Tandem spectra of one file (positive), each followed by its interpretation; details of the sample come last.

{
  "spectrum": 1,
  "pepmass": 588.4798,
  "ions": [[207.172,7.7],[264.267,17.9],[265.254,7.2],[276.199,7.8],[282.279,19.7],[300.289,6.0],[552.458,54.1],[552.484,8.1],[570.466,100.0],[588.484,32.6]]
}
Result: C33H66NO7+; most likely C33H65NO7 as [M+H]+. No structure assigned. Retention 9.0 min.

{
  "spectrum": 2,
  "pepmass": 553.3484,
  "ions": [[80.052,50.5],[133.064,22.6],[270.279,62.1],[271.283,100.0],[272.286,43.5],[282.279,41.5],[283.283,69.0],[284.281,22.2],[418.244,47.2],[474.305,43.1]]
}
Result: Tentative composition C32H50NaO6+. This ion alone may not settle the call. Much of the strong signal is not assigned to this ion. Retention 9.0 min.

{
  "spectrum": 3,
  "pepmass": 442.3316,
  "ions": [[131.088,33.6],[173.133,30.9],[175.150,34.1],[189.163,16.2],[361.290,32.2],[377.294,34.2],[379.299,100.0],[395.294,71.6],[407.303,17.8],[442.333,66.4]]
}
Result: Tentative composition C28H44NO3+. Retention 9.0 min.
Peaks: 442.333 = precursor | 395.294 = C27H39O2+ (loss of CH5NO) | 379.299 = C27H39O+ (loss of CH5NO2) | 361.290 = C27H37+ (loss of CH7NO3) | 189.163 = C14H21+ | 173.133 = C13H17+

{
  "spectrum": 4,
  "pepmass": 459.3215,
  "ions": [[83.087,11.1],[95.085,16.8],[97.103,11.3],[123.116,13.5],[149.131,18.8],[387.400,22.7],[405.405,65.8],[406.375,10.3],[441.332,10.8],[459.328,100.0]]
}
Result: Fragments with one fitting formula: 95.085 C7H11+, 83.087 C6H11+. Retention 9.1 min.

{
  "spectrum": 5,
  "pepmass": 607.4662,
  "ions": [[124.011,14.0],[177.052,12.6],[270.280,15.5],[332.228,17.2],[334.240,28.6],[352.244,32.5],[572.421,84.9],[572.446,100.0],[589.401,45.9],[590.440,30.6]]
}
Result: Tentative composition C38H64NaO4+. This ion alone may not settle the call. Retention 9.1 min.

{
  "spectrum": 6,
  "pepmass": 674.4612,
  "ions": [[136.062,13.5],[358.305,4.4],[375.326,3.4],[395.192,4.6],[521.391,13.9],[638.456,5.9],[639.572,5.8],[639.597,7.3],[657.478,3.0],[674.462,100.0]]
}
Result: No confident match or formula. Retention 9.1 min.

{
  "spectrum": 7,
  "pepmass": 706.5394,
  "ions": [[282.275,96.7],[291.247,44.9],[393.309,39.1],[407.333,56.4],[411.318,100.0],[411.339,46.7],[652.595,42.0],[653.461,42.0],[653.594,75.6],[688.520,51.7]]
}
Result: Tentative composition C38H77NO8P+. A better scan would help confirm this. Retention 9.1 min.

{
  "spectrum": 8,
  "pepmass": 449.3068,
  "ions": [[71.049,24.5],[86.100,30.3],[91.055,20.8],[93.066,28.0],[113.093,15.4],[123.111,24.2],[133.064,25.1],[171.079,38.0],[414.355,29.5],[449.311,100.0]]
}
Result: Fragments with one fitting formula: 91.055 C7H7+. Possible markers: 91.055 (benzyl or tropylium). Retention 9.1 min.

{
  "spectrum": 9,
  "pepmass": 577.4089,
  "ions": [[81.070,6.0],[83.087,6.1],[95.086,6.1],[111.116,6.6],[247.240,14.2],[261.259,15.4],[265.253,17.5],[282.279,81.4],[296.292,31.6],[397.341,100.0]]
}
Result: Fragments with one fitting formula: 111.116 C8H15+, 95.086 C7H11+, 81.070 C6H9+. Retention 9.1 min.

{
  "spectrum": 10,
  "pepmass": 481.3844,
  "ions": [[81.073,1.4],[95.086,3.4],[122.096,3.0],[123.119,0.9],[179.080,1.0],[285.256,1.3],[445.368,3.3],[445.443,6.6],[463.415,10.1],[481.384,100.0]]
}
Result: Ion formula C27H54NaO5+; adduct and structure open. This ion alone may not settle the call. Retention 9.1 min.

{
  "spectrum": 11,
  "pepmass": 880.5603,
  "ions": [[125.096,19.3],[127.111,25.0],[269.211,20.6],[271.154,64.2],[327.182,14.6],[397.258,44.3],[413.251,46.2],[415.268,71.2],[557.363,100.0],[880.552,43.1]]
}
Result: Not annotated. Retention 9.2 min.

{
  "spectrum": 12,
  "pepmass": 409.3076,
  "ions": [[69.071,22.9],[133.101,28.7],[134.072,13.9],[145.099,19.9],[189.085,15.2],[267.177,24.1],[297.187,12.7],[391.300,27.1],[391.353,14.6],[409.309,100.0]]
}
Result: Losses from the precursor: H2O to 391.300. Fragments with one fitting formula: 69.071 C5H9+. Retention 9.2 min.

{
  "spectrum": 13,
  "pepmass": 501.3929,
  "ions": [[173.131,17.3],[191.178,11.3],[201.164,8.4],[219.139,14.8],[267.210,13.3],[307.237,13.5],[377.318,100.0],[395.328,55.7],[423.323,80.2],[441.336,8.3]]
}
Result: Tentative composition C32H53O4+. Retention 9.2 min.
Peaks: 441.336 = C29H45O3+ (loss of C3H8O) | 423.323 = C29H43O2+ (loss of C3H10O2) | 395.328 = C28H43O+ | 267.210 = C20H27+ | 219.139 = C14H19O2+ | 201.164 = C15H21+ | 191.178 = C14H23+

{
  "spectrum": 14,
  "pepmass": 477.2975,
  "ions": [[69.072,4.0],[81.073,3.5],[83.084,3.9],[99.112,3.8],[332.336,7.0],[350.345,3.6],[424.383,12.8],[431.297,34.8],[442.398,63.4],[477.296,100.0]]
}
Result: Fragments with one fitting formula: 83.084 C6H11+. Retention 9.2 min.

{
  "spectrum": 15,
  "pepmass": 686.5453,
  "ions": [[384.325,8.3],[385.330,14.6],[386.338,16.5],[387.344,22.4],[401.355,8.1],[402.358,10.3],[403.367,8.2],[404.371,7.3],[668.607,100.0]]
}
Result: Tentative composition C36H72N5O7+. This ion alone may not settle the call. Retention 9.3 min.

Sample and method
Source given for the study: unidentified soil organisms
Acquired on: TripleTOF 5600
Study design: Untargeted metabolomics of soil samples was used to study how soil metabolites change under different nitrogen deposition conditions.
Method: positive mode, TripleTOF 5600
Material: soil
Data set: Nitrogen deposition soil samples
Repository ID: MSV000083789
